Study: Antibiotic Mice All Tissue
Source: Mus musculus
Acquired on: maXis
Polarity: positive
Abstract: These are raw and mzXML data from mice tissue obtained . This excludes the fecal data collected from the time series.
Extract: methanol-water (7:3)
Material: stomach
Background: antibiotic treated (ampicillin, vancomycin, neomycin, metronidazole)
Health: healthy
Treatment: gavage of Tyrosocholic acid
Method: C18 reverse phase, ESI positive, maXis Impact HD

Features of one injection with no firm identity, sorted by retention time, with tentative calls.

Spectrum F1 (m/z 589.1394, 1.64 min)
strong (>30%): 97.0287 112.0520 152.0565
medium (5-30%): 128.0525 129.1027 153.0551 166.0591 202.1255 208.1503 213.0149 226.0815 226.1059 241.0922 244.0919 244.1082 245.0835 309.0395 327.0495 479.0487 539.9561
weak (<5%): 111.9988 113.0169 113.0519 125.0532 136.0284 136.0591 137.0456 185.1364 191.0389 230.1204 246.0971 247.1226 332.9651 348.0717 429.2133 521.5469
[M+H]+ of C19H25N8O12P; a weak lead is Nc1ccn(C2OC(COP(=O)(O)OC3C(CO)OC(n4cnc5c(=O)[nH]c(N)nc54)C3O)C(O)C2O)c(=O)n1 or something close to it. Class: Pyrimidine nucleotides. Confidence 0.52.
Structure candidates for C19H25N8O12P [M+H]+, most likely first: Nc1ccn(C2OC(COP(=O)(O)OC3C(CO)OC(n4cnc5c(=O)[nH]c(N)nc54)C3O)C(O)C2O)c(=O)n1: 16% | Nc1ccn(C2OC(CO)C(OP(=O)(O)OCC3OC(n4cnc5c(=O)[nH]c(N)nc54)C(O)C3O)C2O)c(=O)n1: 6% | N=c1ccn(C2OC(CO)C(O)C2OP(=O)(O)OCC2OC(n3cnc4c(O)nc(=N)[nH]c43)C(O)C2O)c(O)n1: 3% | none of these: 75%
Fragment ions: 97.0287 = C5H5O2+ | 129.1027 = C6H13N2O+ | 137.0456 = C5H5N4O+ | 152.0565 = C5H6N5O+ | 153.0551 = C8H9O3+ | 332.9651 = C10H6O11P+

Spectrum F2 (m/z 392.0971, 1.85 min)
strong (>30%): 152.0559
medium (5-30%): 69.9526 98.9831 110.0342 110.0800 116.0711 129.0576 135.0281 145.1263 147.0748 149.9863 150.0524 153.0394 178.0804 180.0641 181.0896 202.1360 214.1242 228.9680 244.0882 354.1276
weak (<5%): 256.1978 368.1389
C12H19N5O8P+; most likely C12H18N5O8P as [M+H]+. No structure assigned. Confidence 0.89.
Structure candidates for C12H18N5O8P [M+H]+, most likely first: CCOP(=O)(O)OCC1OC(n2cnc3c(=O)[nH]c(N)nc32)C(O)C1O (in silico): 5% | CCOP(=O)(O)OC1C(CO)OC(n2cnc3c(=O)[nH]c(N)nc32)C1O: 4% | CCC1(n2cnc3c(=O)[nH]c(N)nc32)OC(CO)C(OP(=O)(O)O)C1O: 3% | none of these: 88%
Fragment ions: 98.9831 = H4O4P+ | 110.0342 = C4H4N3O+ | 116.0711 = C5H10NO2+ | 135.0281 = C4H7O5+

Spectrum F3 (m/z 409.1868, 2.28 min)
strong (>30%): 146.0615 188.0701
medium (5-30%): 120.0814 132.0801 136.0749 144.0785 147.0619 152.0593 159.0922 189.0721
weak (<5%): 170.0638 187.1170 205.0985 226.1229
C22H25N4O4+; most likely C11H12N2O2 as [2M+H]+. No structure assigned. Another ion of the same compound would help confirm this. Confidence 0.78.
Fragment ions: 120.0814 = C8H10N+ | 132.0801 = C9H10N+ | 136.0749 = C8H10NO+ | 159.0922 = C10H11N2+ | 188.0701 = C11H10NO2+ | 226.1229 = C15H16NO+

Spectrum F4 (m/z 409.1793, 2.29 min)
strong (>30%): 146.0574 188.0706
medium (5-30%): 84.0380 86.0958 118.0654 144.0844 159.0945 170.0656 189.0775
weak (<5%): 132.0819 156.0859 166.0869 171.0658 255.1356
Low-mass fragments fit 118.0654 C8H8N+, 86.0958 C5H12N+.

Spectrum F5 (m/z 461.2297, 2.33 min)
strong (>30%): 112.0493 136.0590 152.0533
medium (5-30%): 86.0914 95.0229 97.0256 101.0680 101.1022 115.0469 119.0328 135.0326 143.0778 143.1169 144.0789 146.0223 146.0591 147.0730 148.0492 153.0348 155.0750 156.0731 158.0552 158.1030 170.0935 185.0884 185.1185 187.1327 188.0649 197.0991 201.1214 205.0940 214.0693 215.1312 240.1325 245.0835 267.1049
Low-mass fragments fit 112.0493 C4H6N3O+.

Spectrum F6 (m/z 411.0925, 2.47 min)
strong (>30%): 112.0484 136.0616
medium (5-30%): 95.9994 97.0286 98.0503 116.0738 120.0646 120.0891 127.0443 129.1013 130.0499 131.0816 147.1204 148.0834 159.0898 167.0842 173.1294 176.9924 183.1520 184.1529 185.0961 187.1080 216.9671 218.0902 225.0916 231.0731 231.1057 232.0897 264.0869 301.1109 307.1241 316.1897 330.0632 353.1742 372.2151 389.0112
Low-mass fragments fit 130.0499 C5H8NO3+, 120.0646 C4H10NO3+, 97.0286 C5H5O2+.

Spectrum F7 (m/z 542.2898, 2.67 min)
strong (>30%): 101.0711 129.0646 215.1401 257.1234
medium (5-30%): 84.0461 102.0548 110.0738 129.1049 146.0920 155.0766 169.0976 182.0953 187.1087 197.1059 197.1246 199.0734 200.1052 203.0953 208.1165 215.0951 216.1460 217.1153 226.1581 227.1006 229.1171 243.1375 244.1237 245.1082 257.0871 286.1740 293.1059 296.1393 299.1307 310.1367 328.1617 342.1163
Low-mass fragments fit 102.0548 C4H8NO2+, 101.0711 C4H9N2O+.

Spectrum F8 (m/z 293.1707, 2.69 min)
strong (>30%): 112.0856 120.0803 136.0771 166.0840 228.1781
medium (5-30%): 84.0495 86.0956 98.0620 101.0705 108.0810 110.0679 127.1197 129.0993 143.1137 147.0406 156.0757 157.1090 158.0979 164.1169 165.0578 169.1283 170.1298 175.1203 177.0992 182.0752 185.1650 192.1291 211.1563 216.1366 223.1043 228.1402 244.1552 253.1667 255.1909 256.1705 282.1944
Low-mass fragments fit 156.0757 C6H10N3O2+, 101.0705 C4H9N2O+, 86.0956 C5H12N+. Possible markers: 86.0956 (leucine or isoleucine immonium).
